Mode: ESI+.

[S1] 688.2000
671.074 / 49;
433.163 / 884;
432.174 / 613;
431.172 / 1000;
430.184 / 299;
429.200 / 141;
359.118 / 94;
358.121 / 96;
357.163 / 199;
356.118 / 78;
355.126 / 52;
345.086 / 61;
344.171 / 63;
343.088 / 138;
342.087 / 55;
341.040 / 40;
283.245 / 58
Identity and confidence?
Formula candidates: C36H34NO13+ (89% of fragment height). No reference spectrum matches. Eluted at 61.6 min.

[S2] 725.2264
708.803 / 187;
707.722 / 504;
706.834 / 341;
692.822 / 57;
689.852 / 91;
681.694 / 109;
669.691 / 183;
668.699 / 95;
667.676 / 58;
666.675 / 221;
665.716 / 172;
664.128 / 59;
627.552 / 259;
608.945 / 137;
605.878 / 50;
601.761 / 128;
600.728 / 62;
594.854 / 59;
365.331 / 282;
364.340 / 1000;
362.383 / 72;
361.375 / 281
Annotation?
Ion formula probably C33H41O18+. Much of the strong signal is not assigned to this ion. Eluted at 61.6 min.

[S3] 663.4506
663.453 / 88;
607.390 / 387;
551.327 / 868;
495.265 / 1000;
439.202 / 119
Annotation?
Likely Tris(2,4-di-tert-butylphenyl)phosphate, CC(C)(C)c1ccc(OP(=O)(Oc2ccc(C(C)(C)C)cc2C(C)(C)C)Oc2ccc(C(C)(C)C)cc2C(C)(C)C)c(C(C)(C)C)c1 or a close isomer (C42H63O4P, [M+H]+). Likely class: Organic phosphoric acids and derivatives. Eluted at 61.6 min.
Ranked candidates for C42H63O4P [M+H]+: 0.40 Tris(2,4-di-tert-butylphenyl)phosphate, CC(C)(C)c1ccc(OP(=O)(Oc2ccc(C(C)(C)C)cc2C(C)(C)C)Oc2ccc(C(C)(C)C)cc2C(C)(C)C)c(C(C)(C)C)c1; 0.04 tris(3,5-ditert-butylphenyl) phosphate, CC(C)(C)c1cc(OP(=O)(Oc2cc(C(C)(C)C)cc(C(C)(C)C)c2)Oc2cc(C(C)(C)C)cc(C(C)(C)C)c2)cc(C(C)(C)C)c1; 0.56 none of these
Peaks: 439.202 = C26H32O4P+; 495.265 = C30H40O4P+ (loss of C12H24); 551.327 = C34H48O4P+ (loss of C8H16); 607.390 = C38H56O4P+ (loss of C4H8); 663.453 = C42H64O4P+ precursor

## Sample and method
Organism: Homo sapiens
Acquired on: LTQ Orbitrap Velos
Preparation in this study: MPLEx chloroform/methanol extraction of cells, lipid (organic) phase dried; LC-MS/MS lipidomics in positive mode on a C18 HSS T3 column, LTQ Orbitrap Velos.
Time: 12 h
Material: primary lung fibroblasts
Method: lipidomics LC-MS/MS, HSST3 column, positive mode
Treatment: icMERS-CoV infection
Study: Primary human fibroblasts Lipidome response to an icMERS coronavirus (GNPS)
